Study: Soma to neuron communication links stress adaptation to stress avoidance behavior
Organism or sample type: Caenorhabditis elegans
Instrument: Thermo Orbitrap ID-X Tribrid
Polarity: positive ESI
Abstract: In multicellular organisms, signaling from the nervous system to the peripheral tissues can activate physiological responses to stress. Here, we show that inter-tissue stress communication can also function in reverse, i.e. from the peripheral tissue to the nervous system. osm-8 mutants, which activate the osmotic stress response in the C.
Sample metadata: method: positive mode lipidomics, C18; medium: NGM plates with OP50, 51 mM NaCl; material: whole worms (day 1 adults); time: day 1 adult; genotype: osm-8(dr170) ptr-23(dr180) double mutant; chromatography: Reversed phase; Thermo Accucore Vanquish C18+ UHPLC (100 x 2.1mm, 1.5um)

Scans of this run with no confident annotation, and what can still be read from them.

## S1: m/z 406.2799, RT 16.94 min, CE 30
88.1119 100 C5H14N+
102.1280 47 C6H16N+
247.8166 35
199.2209 32
ID: Best ion formula, uncertain: C20H40NO7+. A better scan would help confirm this. Confidence 0.71. The spectrum may be mixed.

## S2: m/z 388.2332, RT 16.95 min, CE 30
88.1119 100 C5H14N+
59.0602 21
143.1444 17
102.1274 15 C6H16N+
169.8604 14
ID: Best ion formula, uncertain: C19H34NO7+. This ion alone may not settle the call. Confidence 0.51. The spectrum may be mixed.

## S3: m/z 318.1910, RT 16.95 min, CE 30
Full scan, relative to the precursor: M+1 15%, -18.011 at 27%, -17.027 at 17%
99.0435 100 C5H7O2+
97.0645 68 C6H9O+
157.0866 64 C8H13O3+ (C7H15NO3 lost)
107.8717 57
115.0760 57 C6H11O2+
286.8859 56
123.0804 52 C8H11O+ (C7H17NO5 lost)
73.9171 47
ID: Best ion formula, uncertain: C15H28NO6+. Confidence 0.59.

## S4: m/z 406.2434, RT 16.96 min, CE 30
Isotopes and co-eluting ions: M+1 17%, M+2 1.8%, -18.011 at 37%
88.1120 100
83.5764 49
85.2103 47
97.0644 46 C6H9O+
66.1852 40
ID: Best ion formula, uncertain: C19H36NO8+. A better scan would help confirm this. Confidence 0.75.

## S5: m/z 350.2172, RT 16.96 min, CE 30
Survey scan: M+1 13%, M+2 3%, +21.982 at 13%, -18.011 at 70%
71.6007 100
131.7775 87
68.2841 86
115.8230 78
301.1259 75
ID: Best ion formula, uncertain: C16H32NO7+. This ion alone may not settle the call. Some main peaks are unassigned, so the spectrum may be mixed.

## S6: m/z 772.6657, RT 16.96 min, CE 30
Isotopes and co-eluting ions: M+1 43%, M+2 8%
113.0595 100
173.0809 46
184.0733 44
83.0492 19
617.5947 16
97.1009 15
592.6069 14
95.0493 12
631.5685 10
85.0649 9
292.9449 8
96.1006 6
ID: Small ions: 173.0809 C8H13O4+, 113.0595 C6H9O2+, 97.1009 C7H13+, 95.0493 C6H7O+, 85.0649 C5H9O+, 83.0492 C5H7O+.

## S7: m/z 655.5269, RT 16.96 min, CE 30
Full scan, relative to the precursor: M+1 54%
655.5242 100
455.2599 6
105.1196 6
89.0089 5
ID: Composition C40H72NaO5+; not identified further. This ion alone may not settle the call.

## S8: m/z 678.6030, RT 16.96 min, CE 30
381.3009 100
379.2846 79 C23H39O4+
383.3142 61 C23H43O4+
88.1121 32
81.0694 29 C6H9+
501.4836 27
589.2460 27
251.1356 27
109.1008 24 C8H13+
97.1004 23 C7H13+
271.2022 23
95.0852 23 C7H11+
504.9888 23
ID: Best ion formula, uncertain: C42H80NO5+. Confidence 0.80. The spectrum may be mixed.
